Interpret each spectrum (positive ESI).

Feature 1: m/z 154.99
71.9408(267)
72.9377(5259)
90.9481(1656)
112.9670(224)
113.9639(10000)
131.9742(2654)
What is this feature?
Reads as inorganic or metal-containing ion. (p = 0.80). Eluted at 5.7 min.

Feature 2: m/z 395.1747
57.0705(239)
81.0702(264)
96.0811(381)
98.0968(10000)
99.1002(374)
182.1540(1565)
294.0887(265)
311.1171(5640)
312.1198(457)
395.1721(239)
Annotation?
Fragments with one fitting formula: 98.0968 C6H12N+. Eluted at 5.7 min.

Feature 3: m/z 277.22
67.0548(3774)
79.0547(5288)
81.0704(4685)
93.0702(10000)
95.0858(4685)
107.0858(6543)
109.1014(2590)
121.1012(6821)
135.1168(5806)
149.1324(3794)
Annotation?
Fragments with one fitting formula: 67.0548 C5H7+. Eluted at 5.7 min.

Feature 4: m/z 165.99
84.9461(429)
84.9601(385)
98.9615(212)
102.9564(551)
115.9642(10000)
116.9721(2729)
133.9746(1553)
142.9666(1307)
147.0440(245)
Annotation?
Reads as inorganic or metal-containing ion. (p = 0.80). Eluted at 5.7 min.

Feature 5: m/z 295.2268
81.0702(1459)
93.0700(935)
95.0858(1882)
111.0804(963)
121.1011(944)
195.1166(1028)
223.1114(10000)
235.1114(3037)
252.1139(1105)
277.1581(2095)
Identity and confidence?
Fragments with one fitting formula: 111.0804 C7H11O+, 95.0858 C7H11+, 93.0700 C7H9+, 81.0702 C6H9+. Eluted at 5.8 min.

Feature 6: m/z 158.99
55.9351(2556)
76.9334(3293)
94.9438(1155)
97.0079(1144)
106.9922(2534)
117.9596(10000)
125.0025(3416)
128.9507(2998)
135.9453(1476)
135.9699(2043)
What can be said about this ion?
Reads as inorganic or metal-containing ion. (p = 0.80). Eluted at 5.8 min.

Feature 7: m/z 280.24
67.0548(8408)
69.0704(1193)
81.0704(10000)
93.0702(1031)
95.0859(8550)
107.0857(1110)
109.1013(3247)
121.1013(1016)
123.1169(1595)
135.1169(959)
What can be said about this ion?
Fragments with one fitting formula: 123.1169 C9H15+, 109.1013 C8H13+, 107.0857 C8H11+, 95.0859 C7H11+, 93.0702 C7H9+, 81.0704 C6H9+, 69.0704 C5H9+, 67.0548 C5H7+. Eluted at 5.8 min.

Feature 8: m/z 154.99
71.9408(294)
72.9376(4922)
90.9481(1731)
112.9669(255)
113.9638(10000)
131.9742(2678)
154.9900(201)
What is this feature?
Reads as inorganic or metal-containing ion. (p = 0.80). Eluted at 5.8 min.

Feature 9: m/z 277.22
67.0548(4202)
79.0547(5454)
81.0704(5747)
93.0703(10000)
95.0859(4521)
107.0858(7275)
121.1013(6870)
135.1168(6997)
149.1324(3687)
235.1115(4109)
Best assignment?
Fragments with one fitting formula: 67.0548 C5H7+. Eluted at 5.8 min.

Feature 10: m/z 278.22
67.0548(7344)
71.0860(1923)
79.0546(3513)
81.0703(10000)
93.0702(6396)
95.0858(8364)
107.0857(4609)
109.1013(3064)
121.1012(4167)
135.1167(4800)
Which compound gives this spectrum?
Ion formula probably C18H29O2+. What was isolated is the M+1 isotope of that ion. (p = 0.87). Eluted at 5.8 min.

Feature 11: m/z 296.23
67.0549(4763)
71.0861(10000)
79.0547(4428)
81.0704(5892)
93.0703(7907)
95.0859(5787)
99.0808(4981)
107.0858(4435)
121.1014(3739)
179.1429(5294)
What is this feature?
A weak lead: FA 18:3;O, C18H30O3, [M+H]+. What was isolated is the M+1 isotope of that ion. (p = 0.52). Eluted at 5.8 min.

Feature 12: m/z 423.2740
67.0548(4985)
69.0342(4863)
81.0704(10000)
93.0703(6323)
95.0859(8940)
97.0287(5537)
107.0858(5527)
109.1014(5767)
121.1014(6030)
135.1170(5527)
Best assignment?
Fragments with one fitting formula: 109.1014 C8H13+, 107.0858 C8H11+, 97.0287 C5H5O2+, 95.0859 C7H11+, 93.0703 C7H9+, 81.0704 C6H9+, 67.0548 C5H7+. Eluted at 5.8 min.

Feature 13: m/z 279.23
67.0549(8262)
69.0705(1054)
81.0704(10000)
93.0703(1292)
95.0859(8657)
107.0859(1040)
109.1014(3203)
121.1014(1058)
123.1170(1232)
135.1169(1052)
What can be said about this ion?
Fragments with one fitting formula: 123.1170 C9H15+, 69.0705 C5H9+, 67.0549 C5H7+. Eluted at 5.8 min.

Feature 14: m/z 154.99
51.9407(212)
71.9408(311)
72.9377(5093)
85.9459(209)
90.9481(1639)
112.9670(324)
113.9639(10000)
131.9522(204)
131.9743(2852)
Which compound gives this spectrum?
Reads as inorganic or metal-containing ion. (p = 0.80). Eluted at 5.8 min.

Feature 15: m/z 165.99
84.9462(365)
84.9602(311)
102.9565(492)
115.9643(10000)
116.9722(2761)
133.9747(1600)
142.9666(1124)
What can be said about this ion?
Reads as inorganic or metal-containing ion. (p = 0.80). Eluted at 5.9 min.

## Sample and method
Sample origin: Euphorbiaceae
MS platform: Q-Exactive Plus
Preparation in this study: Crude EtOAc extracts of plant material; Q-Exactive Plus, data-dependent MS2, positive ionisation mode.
Method: Q-Exactive Plus, ddMS2, positive mode
Extract: ethyl acetate
Setting: New Caledonia
Material: plant crude extract
Study: New Caledonian Euphorbiaceae part1
Tags: euphorbiaceae, new-caledonia
Repository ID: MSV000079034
